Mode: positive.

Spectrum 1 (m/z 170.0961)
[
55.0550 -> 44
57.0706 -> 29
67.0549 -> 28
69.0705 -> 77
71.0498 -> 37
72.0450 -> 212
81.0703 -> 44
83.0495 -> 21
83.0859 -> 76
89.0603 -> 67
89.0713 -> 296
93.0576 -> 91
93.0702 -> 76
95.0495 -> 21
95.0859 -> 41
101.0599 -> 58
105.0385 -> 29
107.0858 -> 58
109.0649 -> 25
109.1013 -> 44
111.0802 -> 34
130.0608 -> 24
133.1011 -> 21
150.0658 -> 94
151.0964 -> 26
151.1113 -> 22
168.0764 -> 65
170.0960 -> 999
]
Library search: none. No confident formula. Small ions: 107.0858 C8H11+, 95.0859 C7H11+, 93.0702 C7H9+, 81.0703 C6H9+, 69.0705 C5H9+, 67.0549 C5H7+, 55.0550 C4H7+. Observed at 899 s.

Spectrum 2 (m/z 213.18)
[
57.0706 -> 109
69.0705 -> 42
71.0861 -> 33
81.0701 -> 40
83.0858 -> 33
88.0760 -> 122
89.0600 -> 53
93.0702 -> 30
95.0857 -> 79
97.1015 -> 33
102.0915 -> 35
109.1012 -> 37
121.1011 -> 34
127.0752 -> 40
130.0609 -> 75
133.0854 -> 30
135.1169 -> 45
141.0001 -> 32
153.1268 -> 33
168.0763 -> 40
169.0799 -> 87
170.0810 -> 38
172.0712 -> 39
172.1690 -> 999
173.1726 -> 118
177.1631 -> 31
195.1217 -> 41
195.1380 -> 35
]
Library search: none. No confident formula. Observed at 903 s.

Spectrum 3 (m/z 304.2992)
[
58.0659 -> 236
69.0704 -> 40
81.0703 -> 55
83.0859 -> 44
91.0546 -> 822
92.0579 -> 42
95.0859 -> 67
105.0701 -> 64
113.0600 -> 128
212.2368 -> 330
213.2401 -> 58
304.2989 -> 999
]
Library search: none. No confident formula. Small ions: 105.0701 C8H9+, 95.0859 C7H11+, 91.0546 C7H7+, 83.0859 C6H11+, 81.0703 C6H9+, 58.0659 C3H8N+. Possible markers: 91.0546 (benzyl or tropylium). Observed at 905 s.

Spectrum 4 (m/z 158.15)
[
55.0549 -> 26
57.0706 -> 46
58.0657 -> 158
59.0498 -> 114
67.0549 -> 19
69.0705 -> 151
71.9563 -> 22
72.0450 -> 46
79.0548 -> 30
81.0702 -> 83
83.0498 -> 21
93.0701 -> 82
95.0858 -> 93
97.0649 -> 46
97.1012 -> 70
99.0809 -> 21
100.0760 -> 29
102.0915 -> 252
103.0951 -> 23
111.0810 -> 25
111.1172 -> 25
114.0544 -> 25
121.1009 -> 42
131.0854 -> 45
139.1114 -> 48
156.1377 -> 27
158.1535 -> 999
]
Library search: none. No confident formula. Observed at 905 s.

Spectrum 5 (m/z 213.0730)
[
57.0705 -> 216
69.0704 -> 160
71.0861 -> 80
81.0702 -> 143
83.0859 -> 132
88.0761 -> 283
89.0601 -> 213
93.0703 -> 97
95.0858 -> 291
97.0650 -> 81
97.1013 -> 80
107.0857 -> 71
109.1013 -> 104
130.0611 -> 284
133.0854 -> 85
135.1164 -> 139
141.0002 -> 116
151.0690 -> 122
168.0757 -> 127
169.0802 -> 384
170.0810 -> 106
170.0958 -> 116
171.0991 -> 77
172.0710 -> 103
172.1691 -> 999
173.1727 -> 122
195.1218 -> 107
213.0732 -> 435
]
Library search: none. No confident formula. Small ions: 97.0650 C6H9O+, 89.0601 C4H9O2+, 83.0859 C6H11+, 81.0702 C6H9+, 71.0861 C5H11+, 69.0704 C5H9+, 57.0705 C4H9+. Possible markers: 89.0601 (polyethylene glycol unit). Observed at 910 s.

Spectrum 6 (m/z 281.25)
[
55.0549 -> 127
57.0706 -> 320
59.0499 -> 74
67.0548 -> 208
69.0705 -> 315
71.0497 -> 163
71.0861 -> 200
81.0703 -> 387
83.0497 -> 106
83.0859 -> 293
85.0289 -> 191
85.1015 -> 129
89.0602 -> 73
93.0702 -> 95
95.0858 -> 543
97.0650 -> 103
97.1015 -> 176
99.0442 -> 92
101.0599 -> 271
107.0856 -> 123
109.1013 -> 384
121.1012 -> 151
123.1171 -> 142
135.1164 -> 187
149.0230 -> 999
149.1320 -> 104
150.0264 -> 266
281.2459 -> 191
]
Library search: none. No confident formula. Small ions: 83.0497 C5H7O+, 81.0703 C6H9+, 71.0861 C5H11+, 71.0497 C4H7O+, 69.0705 C5H9+, 67.0548 C5H7+, 59.0499 C3H7O+, 57.0706 C4H9+, 55.0549 C4H7+. Observed at 900 s.

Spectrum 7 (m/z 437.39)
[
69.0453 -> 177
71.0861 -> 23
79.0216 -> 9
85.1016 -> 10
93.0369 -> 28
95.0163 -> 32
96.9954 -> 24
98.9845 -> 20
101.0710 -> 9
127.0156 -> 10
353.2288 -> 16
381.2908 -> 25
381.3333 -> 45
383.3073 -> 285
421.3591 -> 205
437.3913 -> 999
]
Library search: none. No confident formula. Small ions: 71.0861 C5H11+, 69.0453 C3H5N2+. Observed at 908 s.

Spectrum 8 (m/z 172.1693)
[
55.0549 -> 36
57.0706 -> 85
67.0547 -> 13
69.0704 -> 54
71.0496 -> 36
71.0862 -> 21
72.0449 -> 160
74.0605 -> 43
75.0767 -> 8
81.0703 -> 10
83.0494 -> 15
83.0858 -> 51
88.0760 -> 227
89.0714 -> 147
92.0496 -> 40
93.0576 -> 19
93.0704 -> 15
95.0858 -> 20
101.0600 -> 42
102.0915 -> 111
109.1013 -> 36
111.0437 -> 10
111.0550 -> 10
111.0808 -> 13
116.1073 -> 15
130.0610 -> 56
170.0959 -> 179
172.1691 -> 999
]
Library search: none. No confident formula. Small ions: 116.1073 C6H14NO+, 102.0915 C5H12NO+, 88.0760 C4H10NO+, 83.0858 C6H11+, 74.0605 C3H8NO+, 72.0449 C3H6NO+, 71.0862 C5H11+, 71.0496 C4H7O+, 69.0704 C5H9+, 57.0706 C4H9+, 55.0549 C4H7+. Observed at 904 s.

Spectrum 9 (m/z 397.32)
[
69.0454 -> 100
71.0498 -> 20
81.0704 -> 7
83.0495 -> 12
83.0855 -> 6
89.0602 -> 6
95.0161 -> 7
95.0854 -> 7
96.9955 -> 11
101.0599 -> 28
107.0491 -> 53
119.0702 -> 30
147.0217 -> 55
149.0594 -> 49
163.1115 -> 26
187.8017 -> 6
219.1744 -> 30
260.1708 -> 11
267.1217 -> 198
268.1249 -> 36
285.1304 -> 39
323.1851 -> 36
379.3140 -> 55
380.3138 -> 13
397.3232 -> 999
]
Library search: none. No confident formula. Small ions: 119.0702 C5H11O3+, 107.0491 C7H7O+, 101.0599 C5H9O2+, 83.0495 C5H7O+, 71.0498 C4H7O+, 69.0454 C3H5N2+. Observed at 898 s.

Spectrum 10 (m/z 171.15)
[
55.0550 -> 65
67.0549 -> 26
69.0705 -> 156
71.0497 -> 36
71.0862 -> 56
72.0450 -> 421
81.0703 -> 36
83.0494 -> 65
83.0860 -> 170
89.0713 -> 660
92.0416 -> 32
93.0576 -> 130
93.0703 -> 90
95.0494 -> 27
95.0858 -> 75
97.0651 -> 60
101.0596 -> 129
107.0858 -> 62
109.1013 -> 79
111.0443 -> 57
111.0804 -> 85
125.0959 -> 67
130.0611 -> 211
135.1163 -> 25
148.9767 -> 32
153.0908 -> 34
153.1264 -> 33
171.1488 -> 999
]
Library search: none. No confident formula. Small ions: 111.0804 C7H11O+, 109.1013 C8H13+, 97.0651 C6H9O+, 95.0858 C7H11+, 89.0713 C3H9N2O+, 83.0860 C6H11+, 83.0494 C5H7O+, 81.0703 C6H9+, 72.0450 C3H6NO+, 71.0862 C5H11+, 71.0497 C4H7O+, 69.0705 C5H9+, 55.0550 C4H7+. Observed at 899 s.

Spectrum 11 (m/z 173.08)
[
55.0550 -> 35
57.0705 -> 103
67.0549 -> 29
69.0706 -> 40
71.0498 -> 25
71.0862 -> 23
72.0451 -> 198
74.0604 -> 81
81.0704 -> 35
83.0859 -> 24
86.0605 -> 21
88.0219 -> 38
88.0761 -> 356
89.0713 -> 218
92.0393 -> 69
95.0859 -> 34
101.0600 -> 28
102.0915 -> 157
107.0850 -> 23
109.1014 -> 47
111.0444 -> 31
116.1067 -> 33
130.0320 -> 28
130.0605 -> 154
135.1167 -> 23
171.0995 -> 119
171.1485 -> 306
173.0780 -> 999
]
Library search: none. No confident formula. Small ions: 111.0444 C6H7O2+, 101.0600 C5H9O2+, 95.0859 C7H11+, 83.0859 C6H11+, 81.0704 C6H9+, 71.0862 C5H11+, 71.0498 C4H7O+, 69.0706 C5H9+, 67.0549 C5H7+, 57.0705 C4H9+. Observed at 906 s.

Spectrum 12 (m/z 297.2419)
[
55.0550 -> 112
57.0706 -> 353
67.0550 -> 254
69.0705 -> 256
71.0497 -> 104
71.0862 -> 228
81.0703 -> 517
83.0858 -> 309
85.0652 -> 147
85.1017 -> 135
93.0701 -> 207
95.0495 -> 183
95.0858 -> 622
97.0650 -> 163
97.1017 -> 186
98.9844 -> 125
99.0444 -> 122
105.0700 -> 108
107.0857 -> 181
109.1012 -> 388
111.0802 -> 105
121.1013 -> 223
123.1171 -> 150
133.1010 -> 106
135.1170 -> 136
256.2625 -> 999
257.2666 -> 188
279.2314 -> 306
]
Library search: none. No confident formula. Small ions: 135.1170 C10H15+, 123.1171 C9H15+, 121.1013 C9H13+, 109.1012 C8H13+, 107.0857 C8H11+, 99.0444 C5H7O2+, 97.1017 C7H13+, 97.0650 C6H9O+, 95.0858 C7H11+, 95.0495 C6H7O+, 93.0701 C7H9+, 85.1017 C6H13+, 85.0652 C5H9O+, 83.0858 C6H11+, 81.0703 C6H9+, 71.0862 C5H11+, 71.0497 C4H7O+, 69.0705 C5H9+, 67.0550 C5H7+, 57.0706 C4H9+, 55.0550 C4H7+. Observed at 912 s.

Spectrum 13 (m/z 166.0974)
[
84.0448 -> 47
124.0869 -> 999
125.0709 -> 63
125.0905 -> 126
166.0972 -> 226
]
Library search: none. No confident formula. Small ions: 125.0709 C6H9N2O+, 124.0869 C6H10N3+. Observed at 901 s.

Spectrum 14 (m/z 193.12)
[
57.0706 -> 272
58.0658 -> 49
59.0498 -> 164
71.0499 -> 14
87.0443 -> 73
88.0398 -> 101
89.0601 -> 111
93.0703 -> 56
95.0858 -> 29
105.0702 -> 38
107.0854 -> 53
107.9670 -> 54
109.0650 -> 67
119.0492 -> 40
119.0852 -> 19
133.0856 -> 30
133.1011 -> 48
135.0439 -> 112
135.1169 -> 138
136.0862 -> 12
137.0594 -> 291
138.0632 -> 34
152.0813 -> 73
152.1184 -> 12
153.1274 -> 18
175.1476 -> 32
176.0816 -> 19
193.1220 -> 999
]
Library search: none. No confident formula. Small ions: 119.0852 C9H11+, 95.0858 C7H11+, 89.0601 C4H9O2+, 88.0398 C3H6NO2+, 87.0443 C4H7O2+, 59.0498 C3H7O+, 58.0658 C3H8N+, 57.0706 C4H9+. Possible markers: 89.0601 (polyethylene glycol unit). Observed at 911 s.

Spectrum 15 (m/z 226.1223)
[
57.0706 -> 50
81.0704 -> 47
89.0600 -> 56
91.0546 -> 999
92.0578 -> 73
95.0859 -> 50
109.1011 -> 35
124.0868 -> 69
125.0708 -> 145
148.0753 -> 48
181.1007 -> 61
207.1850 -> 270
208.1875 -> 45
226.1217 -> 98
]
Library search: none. No confident formula. Small ions: 95.0859 C7H11+, 91.0546 C7H7+, 89.0600 C4H9O2+, 57.0706 C4H9+. Possible markers: 91.0546 (benzyl or tropylium). Observed at 901 s.

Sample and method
Sample origin: Streptomyces griseoflavus
Instrument: Q Exactive
Preparation in this study: LC-purified hormaomycin analysed on a Q Exactive mass spectrometer.
Material: hormaomycin (LC purified)
Strain: W384
Run type: standard
Method: Q Exactive
Title: hormaomycin (Streptomyces griseoflavus W384)
